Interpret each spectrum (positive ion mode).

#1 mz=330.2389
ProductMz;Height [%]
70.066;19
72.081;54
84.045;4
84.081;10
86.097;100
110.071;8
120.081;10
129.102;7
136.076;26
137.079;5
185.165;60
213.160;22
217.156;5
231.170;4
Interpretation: C16H32N3O4+; most likely C16H31N3O4 as [M+H]+. No structure assigned. Elutes at 2.4 min.
Ranked candidates for C16H31N3O4 [M+H]+: Leu-Val-Val, CC(C)CC(N)C(=O)NC(C(=O)NC(C(=O)O)C(C)C)C(C)C (0.11) | Ile-Val-Val, CCC(C)C(N)C(=O)NC(C(=O)NC(C(=O)O)C(C)C)C(C)C (0.05) | Val-Ile-Val, CCC(C)C(NC(=O)C(N)C(C)C)C(=O)NC(C(=O)O)C(C)C (0.05) | Val-Leu-Val, CC(C)CC(NC(=O)C(N)C(C)C)C(=O)NC(C(=O)O)C(C)C (0.03) | something else (0.76)
Annotated peaks: 231.170 = C11H23N2O3+ loss of C5H9NO | 217.156 = C10H21N2O3+ | 213.160 = C11H21N2O2+ | 185.165 = C10H21N2O+ | 136.076 = C8H10NO+ | 120.081 = C8H10N+ | 110.071 = C5H8N3+ | 86.097 = C5H12N+ | 84.081 = C5H10N+ | 72.081 = C4H10N+ | 70.066 = C4H8N+

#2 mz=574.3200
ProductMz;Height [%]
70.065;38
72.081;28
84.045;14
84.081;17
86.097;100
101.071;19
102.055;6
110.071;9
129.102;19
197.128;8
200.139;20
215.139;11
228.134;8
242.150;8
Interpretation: Ion formula probably C24H44N7O9+. This spectrum alone may not be enough to confirm it. Elutes at 2.4 min.
Annotated peaks: 242.150 = C11H20N3O3+ | 228.134 = C10H18N3O3+ | 215.139 = C10H19N2O3+ | 200.139 = C9H18N3O2+ | 197.128 = C10H17N2O2+ | 110.071 = C5H8N3+ | 102.055 = C4H8NO2+ | 101.071 = C4H9N2O+ | 86.097 = C5H12N+ | 84.081 = C5H10N+ | 84.045 = C4H6NO+ | 72.081 = C4H10N+ | 70.065 = C4H8N+

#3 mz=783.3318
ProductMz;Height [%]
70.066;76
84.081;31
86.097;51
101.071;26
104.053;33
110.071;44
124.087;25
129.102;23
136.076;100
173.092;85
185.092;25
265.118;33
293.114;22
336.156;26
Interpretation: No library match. No formula scored well. Small ions: 173.092 C7H13N2O3+, 136.076 C8H10NO+, 124.087 C6H10N3+, 110.071 C5H8N3+, 101.071 C4H9N2O+, 86.097 C5H12N+, 84.081 C5H10N+, 70.066 C4H8N+. Elutes at 2.4 min.

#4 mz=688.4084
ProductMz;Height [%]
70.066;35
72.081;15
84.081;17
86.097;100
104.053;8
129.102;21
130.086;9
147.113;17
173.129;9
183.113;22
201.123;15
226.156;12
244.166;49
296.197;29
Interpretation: Ion formula probably C31H58N7O8S+. Elutes at 2.4 min.
Ranked candidates for C31H57N7O8S [M+H]+: CCC(C)C(NC(=O)C(NC(=O)C(N)C(C)C)C(C)O)C(=O)NC(CCSC)C(=O)N1CCCC1C(=O)NC(CCCCN)C(=O)O (0.21) | something else (0.79)
Annotated peaks: 296.197 = C15H26N3O3+ | 244.166 = C11H22N3O3+ | 226.156 = C11H20N3O2+ | 201.123 = C9H17N2O3+ | 183.113 = C9H15N2O2+ | 173.129 = C8H17N2O2+ | 147.113 = C6H15N2O2+ | 130.086 = C6H12NO2+ | 104.053 = C4H10NS+ | 86.097 = C5H12N+ | 84.081 = C5H10N+ | 72.081 = C4H10N+ | 70.066 = C4H8N+

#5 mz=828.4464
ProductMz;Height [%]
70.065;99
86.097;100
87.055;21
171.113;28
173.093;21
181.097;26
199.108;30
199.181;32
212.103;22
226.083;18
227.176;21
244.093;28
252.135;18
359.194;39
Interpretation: C36H62N9O13+; most likely C36H61N9O13 as [M+H]+. No structure assigned. Likely class: Polypeptides. Elutes at 2.4 min.
Annotated peaks: 252.135 = C12H18N3O3+ | 244.093 = C9H14N3O5+ | 227.176 = C12H23N2O2+ | 212.103 = C9H14N3O3+ | 199.181 = C11H23N2O+ | 199.108 = C9H15N2O3+ | 181.097 = C9H13N2O2+ | 173.093 = C7H13N2O3+ | 171.113 = C8H15N2O2+ | 87.055 = C3H7N2O+ | 86.097 = C5H12N+ | 70.065 = C4H8N+

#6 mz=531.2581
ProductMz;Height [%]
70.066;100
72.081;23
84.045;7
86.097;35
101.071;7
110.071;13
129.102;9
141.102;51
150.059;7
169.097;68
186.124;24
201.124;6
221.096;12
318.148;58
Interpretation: Ion formula probably C22H39N6O7S+. Elutes at 2.4 min.
Ranked candidates for C22H38N6O7S [M+H]+: CSCCC(NC(=O)C(C)NC(=O)C1CCCN1C(=O)C(NC(=O)C(N)CC(N)=O)C(C)C)C(=O)O (in silico) (0.17) | something else (0.83)
Annotated peaks: 201.124 = C9H17N2O3+ | 186.124 = C8H16N3O2+ | 169.097 = C8H13N2O2+ | 150.059 = C5H12NO2S+ | 141.102 = C7H13N2O+ | 110.071 = C5H8N3+ | 101.071 = C4H9N2O+ | 86.097 = C5H12N+ | 84.045 = C4H6NO+ | 72.081 = C4H10N+ | 70.066 = C4H8N+

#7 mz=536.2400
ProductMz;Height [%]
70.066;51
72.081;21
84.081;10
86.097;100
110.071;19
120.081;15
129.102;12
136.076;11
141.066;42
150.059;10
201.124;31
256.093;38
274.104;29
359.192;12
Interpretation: C21H38N5O9S+; most likely C21H37N5O9S as [M+H]+. No structure assigned. Elutes at 2.3 min.
Ranked candidates for C21H37N5O9S [M+H]+: CCC(C)C(NC(=O)C(CC(=O)O)NC(=O)C(NC(=O)CN)C(C)O)C(=O)NC(CCSC)C(=O)O (in silico) (0.16) | something else (0.84)
Annotated peaks: 274.104 = C10H16N3O6+ | 256.093 = C10H14N3O5+ | 201.124 = C9H17N2O3+ | 150.059 = C5H12NO2S+ | 141.066 = C6H9N2O2+ | 136.076 = C8H10NO+ | 120.081 = C8H10N+ | 110.071 = C5H8N3+ | 86.097 = C5H12N+ | 84.081 = C5H10N+ | 72.081 = C4H10N+ | 70.066 = C4H8N+

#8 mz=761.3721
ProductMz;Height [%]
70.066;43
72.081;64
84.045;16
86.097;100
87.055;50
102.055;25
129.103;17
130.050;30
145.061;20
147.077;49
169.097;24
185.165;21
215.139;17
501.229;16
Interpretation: Ion formula probably C31H53N8O14+. A better scan would help confirm this. Elutes at 2.4 min.
Annotated peaks: 215.139 = C10H19N2O3+ | 185.165 = C10H21N2O+ | 169.097 = C8H13N2O2+ | 147.077 = C5H11N2O3+ | 145.061 = C5H9N2O3+ | 130.050 = C5H8NO3+ | 102.055 = C4H8NO2+ | 87.055 = C3H7N2O+ | 86.097 = C5H12N+ | 84.045 = C4H6NO+ | 72.081 = C4H10N+ | 70.066 = C4H8N+

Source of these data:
Species: Mus musculus
MS platform: Q Exactive
Study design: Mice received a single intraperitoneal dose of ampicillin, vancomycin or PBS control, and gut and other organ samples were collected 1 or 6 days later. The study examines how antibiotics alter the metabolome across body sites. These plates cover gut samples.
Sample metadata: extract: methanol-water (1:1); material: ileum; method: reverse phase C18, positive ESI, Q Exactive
Project: ABX 3D Mouse Plates 1-16
Tags: 3DMouse
